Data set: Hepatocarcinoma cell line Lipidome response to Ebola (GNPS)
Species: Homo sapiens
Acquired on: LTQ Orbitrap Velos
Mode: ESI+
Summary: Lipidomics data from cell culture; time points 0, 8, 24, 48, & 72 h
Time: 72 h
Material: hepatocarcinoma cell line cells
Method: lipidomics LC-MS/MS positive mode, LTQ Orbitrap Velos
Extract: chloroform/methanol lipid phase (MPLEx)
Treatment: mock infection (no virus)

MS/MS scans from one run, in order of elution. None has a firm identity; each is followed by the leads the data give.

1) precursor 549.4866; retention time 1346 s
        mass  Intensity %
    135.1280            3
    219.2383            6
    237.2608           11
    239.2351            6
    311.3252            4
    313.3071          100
Ion formula C35H65O4+; adduct and structure open. This scan alone may not settle the call.

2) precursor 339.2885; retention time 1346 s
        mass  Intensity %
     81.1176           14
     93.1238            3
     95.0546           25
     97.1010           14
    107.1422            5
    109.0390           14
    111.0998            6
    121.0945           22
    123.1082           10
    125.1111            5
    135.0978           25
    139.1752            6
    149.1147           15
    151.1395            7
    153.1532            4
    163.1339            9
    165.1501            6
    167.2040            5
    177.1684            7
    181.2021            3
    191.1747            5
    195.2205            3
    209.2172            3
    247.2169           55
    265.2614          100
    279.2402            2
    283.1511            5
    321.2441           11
Ion formula C21H39O3+; adduct and structure open. This scan alone may not settle the call. Some main peaks are unassigned, so the spectrum may be mixed.

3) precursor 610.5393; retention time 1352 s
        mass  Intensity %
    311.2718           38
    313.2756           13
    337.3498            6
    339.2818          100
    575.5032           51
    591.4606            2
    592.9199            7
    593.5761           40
Tentative composition C37H72NO5+. Some main peaks are unassigned, so the spectrum may be mixed.

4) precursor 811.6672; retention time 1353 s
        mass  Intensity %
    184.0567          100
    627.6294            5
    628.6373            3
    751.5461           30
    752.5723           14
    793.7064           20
Ion formula C47H92N2O6P+; adduct and structure open. This scan alone may not settle the call. Some main peaks are unassigned, so the spectrum may be mixed.

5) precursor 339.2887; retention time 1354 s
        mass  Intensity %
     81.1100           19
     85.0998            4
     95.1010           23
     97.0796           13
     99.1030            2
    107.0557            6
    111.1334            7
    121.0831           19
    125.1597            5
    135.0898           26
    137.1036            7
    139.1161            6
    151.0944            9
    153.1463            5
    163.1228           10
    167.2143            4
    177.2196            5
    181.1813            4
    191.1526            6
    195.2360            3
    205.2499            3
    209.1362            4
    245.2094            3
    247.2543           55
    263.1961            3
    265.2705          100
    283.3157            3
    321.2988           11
Tentative composition C21H39O3+. This scan alone may not settle the call. Some main peaks are unassigned, so the spectrum may be mixed.

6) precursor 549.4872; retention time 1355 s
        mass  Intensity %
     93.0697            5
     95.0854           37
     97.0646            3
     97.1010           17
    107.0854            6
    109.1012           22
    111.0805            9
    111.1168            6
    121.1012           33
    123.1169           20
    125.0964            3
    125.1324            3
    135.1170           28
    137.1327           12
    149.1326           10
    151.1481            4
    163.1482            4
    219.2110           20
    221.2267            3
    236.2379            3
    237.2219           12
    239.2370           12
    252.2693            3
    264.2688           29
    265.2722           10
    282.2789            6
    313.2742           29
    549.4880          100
C35H65O4+; most likely C35H66O5 as [M+H-H2O]+. No structure assigned. (p = 0.90).
Peak assignments: 93.0697: C7H9+; 95.0854: C7H11+; 97.0646: C6H9O+; 97.1010: C7H13+; 107.0854: C8H11+; 109.1012: C8H13+; 111.0805: C7H11O+; 111.1168: C8H15+; 121.1012: C9H13+; 123.1169: C9H15+; 125.0964: C8H13O+; 125.1324: C9H17+; 135.1170: C10H15+; 137.1327: C10H17+; 149.1326: C11H17+; 151.1481: C11H19+; 163.1482: C12H19+; 219.2110: C16H27+; 221.2267: C16H29+; 237.2219: C16H29O+; 239.2370: C16H31O+; 313.2742: C19H37O3+; 549.4880: precursor

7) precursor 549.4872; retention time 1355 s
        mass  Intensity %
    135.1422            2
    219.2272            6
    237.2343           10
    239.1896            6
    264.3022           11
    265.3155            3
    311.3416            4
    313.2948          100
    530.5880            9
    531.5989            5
Ion formula C35H65O4+; adduct and structure open. This scan alone may not settle the call. Some main peaks are unassigned, so the spectrum may be mixed.

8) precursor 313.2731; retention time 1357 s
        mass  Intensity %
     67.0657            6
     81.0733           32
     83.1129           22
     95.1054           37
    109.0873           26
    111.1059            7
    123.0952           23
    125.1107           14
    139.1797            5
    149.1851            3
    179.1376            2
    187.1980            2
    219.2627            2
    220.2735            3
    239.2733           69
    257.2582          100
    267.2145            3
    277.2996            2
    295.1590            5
Tentative composition C19H37O3+. Some main peaks are unassigned, so the spectrum may be mixed.

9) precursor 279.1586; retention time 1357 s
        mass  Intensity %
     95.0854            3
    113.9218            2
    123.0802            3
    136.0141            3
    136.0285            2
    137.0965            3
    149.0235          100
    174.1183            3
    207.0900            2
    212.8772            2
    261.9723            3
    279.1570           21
Tentatively Dibutyl phthalate, CCCCOC(=O)c1ccccc1C(=O)OCCCC or a related isomer (C16H22O4, [M+H]+). Likely class: Benzene and substituted derivatives. (p = 0.51).
Peak assignments: 149.0235: C8H5O3+; 279.1570: precursor
Possible structures for C16H22O4 [M+H]+ (probability): Dibutyl phthalate, CCCCOC(=O)c1ccccc1C(=O)OCCCC: 51%; Diisobutyl phthalate, CC(C)COC(=O)c1ccccc1C(=O)OCC(C)C: 7%; MEHP, CCCCC(CC)COC(=O)c1ccccc1C(=O)O: 5%; something else: 37%

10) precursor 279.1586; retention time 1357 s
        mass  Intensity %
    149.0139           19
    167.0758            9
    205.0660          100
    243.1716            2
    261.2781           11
Ion formula C16H23O4+; adduct and structure open. This scan alone may not settle the call. Some main peaks are unassigned, so the spectrum may be mixed.

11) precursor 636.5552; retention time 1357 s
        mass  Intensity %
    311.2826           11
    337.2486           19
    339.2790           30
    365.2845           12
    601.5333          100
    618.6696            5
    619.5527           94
Ion formula C39H74NO5+; adduct and structure open. This scan alone may not settle the call.

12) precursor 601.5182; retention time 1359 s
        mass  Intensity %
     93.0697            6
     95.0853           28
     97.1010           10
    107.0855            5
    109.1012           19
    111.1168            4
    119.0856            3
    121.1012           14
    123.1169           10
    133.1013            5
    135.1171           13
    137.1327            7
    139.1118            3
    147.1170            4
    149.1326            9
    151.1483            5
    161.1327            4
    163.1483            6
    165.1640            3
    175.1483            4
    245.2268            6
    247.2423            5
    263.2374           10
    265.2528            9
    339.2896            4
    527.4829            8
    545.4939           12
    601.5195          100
Tentative composition C39H69O4+. (p = 0.85).
Peak assignments: 93.0697: C7H9+; 95.0853: C7H11+; 97.1010: C7H13+; 107.0855: C8H11+; 109.1012: C8H13+; 111.1168: C8H15+; 119.0856: C9H11+; 121.1012: C9H13+; 123.1169: C9H15+; 133.1013: C10H13+; 135.1171: C10H15+; 137.1327: C10H17+; 139.1118: C9H15O+; 147.1170: C11H15+; 149.1326: C11H17+; 151.1483: C11H19+; 161.1327: C12H17+; 163.1483: C12H19+; 165.1640: C12H21+; 175.1483: C13H19+; 245.2268: C18H29+; 247.2423: C18H31+; 263.2374: C18H31O+; 265.2528: C18H33O+; 339.2896: C21H39O3+; 527.4829: C36H63O2+ (loss of C3H6O2); 545.4939: C36H65O3+ (loss of C3H4O); 601.5195: precursor

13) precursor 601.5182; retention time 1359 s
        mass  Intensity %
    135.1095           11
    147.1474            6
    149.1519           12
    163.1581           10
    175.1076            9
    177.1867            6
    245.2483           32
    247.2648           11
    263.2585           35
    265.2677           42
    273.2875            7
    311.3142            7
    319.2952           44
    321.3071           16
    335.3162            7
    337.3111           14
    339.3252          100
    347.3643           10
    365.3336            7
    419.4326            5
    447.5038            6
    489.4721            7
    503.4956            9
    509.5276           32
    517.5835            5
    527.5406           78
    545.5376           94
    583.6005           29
Tentative composition C39H69O4+. Some main peaks are unassigned, so the spectrum may be mixed.

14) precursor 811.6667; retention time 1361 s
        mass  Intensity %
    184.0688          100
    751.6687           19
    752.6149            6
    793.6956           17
Tentative composition C47H92N2O6P+.

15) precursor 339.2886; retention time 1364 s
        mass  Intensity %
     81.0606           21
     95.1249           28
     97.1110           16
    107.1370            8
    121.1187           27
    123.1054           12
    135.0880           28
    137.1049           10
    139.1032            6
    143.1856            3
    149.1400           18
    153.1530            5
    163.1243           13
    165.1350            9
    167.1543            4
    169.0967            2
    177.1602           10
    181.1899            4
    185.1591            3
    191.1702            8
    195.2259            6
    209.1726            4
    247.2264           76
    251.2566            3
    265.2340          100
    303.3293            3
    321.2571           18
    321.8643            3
Ion formula C21H39O3+; adduct and structure open. This scan alone may not settle the call. Some main peaks are unassigned, so the spectrum may be mixed.

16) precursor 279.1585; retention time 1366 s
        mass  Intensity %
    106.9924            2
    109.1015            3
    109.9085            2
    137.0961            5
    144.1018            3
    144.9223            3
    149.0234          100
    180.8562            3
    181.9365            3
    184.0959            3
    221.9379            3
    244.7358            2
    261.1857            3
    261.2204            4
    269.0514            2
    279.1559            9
C16H23O4+; most likely C16H22O4 as [M+H]+. No structure assigned. This scan alone may not settle the call. (p = 0.89).
Peak assignments: 137.0961: C9H13O+; 149.0234: C8H5O3+; 279.1559: precursor
Possible structures for C16H22O4 [M+H]+ (probability): Dibutyl phthalate, CCCCOC(=O)c1ccccc1C(=O)OCCCC: 29%; Diisobutyl phthalate, CC(C)COC(=O)c1ccccc1C(=O)OCC(C)C: 6%; Octyl hydrogen phthalate, CCCCCCCCOC(=O)c1ccccc1C(=O)O: 4%; something else: 61%

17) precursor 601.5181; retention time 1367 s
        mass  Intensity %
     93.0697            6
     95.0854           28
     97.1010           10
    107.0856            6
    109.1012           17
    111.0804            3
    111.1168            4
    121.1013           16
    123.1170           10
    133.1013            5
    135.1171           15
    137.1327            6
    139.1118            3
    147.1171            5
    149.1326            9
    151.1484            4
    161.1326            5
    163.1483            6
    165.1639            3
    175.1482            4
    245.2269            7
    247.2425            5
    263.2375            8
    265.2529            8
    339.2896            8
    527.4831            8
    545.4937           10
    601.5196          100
Tentative composition C39H69O4+. (p = 0.85).
Peak assignments: 93.0697: C7H9+; 95.0854: C7H11+; 97.1010: C7H13+; 107.0856: C8H11+; 109.1012: C8H13+; 111.0804: C7H11O+; 111.1168: C8H15+; 121.1013: C9H13+; 123.1170: C9H15+; 133.1013: C10H13+; 135.1171: C10H15+; 137.1327: C10H17+; 139.1118: C9H15O+; 147.1171: C11H15+; 149.1326: C11H17+; 151.1484: C11H19+; 161.1326: C12H17+; 163.1483: C12H19+; 165.1639: C12H21+; 175.1482: C13H19+; 245.2269: C18H29+; 247.2425: C18H31+; 263.2375: C18H31O+; 265.2529: C18H33O+; 339.2896: C21H39O3+; 527.4831: C36H63O2+ (loss of C3H6O2); 545.4937: C36H65O3+ (loss of C3H4O); 601.5196: precursor

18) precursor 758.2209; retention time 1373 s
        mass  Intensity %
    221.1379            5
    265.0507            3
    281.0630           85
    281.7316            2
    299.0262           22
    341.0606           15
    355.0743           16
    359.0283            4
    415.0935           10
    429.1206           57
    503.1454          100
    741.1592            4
Likely siloxane background ion. This scan alone may not settle the call. (p = 0.93)

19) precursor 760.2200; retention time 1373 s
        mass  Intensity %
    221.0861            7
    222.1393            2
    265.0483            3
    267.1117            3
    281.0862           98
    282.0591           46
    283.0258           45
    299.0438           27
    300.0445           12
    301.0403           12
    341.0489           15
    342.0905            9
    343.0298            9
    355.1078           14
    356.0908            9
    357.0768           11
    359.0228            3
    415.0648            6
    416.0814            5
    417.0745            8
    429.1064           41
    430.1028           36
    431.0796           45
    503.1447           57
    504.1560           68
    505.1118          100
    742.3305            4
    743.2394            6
Likely siloxane background ion. This scan alone may not settle the call. (p = 0.93)
